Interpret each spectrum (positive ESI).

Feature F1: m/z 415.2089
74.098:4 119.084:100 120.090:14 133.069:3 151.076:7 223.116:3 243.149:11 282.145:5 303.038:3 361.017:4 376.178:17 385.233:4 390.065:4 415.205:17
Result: Ion formula probably C24H31O6+. Confidence 0.64. Retention 2.2 min.

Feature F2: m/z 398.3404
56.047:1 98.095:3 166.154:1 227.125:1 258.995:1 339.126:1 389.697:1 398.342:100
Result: Ion formula probably C27H44NO+. Retention 1.9 min.

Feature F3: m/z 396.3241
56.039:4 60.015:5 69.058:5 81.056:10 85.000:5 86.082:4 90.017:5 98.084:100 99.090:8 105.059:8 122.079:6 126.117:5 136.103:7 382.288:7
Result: Ion formula C27H42NO+; adduct and structure open. A better scan would help confirm this. Retention 2.0 min.

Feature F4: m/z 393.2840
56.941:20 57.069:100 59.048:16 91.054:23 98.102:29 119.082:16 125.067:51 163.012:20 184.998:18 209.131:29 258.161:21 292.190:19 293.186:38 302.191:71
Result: Tentatively CC(C)(C)C(=O)Nc1cc(NC(=O)C(C)(C)C)cc(NC(=O)C(C)(C)C)c1 (C21H33N3O3, [M+NH4]+). Class: Benzene and substituted derivatives. A better scan would help confirm this. Confidence 0.61. Retention 2.1 min.
Structure candidates for C21H33N3O3 [M+NH4]+, most likely first: 61% CC(C)(C)C(=O)Nc1cc(NC(=O)C(C)(C)C)cc(NC(=O)C(C)(C)C)c1 | 4% N-[3,5-bis(2-methylbutanoylamino)phenyl]-2-methylbutanamide, CCC(C)C(=O)Nc1cc(NC(=O)C(C)CC)cc(NC(=O)C(C)CC)c1 | 35% none of these

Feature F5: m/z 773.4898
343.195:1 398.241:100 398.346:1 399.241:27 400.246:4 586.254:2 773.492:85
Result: Ion formula probably C42H66N6NaO6+. Confidence 0.53. Retention 2.1 min.

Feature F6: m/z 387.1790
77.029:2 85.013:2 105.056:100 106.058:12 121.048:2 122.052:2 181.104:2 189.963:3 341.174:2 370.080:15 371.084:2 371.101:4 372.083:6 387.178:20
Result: Ion formula probably C22H27O6+. A better scan would help confirm this. Much of the strong signal is not assigned to this ion. Retention 2.0 min.

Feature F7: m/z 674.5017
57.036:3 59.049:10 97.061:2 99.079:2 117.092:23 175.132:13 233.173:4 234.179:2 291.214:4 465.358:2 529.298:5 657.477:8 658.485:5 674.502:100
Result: Mass differences fit NH3 to 657.477. [M+NH4]+ of C33H68O12, probably PPG (11), CC(O)COC(C)COC(C)COC(C)COC(C)COC(C)COC(C)COC(C)COC(C)COC(C)COC(C)CO. Class: Organooxygen compounds. Confidence 0.83. Retention 2.2 min.
Structure candidates for C33H68O12 [M+NH4]+, most likely first: 83% PPG (11), CC(O)COC(C)COC(C)COC(C)COC(C)COC(C)COC(C)COC(C)COC(C)COC(C)COC(C)CO | 17% none of these

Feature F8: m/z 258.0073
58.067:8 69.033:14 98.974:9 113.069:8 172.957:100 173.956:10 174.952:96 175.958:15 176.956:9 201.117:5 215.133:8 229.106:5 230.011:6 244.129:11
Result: Ion formula C11H10Cl2NO2+; adduct and structure open. A better scan would help confirm this. Much of the strong signal is not assigned to this ion. Retention 1.8 min.

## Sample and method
Sample origin: Antarctic bacteria
Instrument: Agilent QTOF
Study: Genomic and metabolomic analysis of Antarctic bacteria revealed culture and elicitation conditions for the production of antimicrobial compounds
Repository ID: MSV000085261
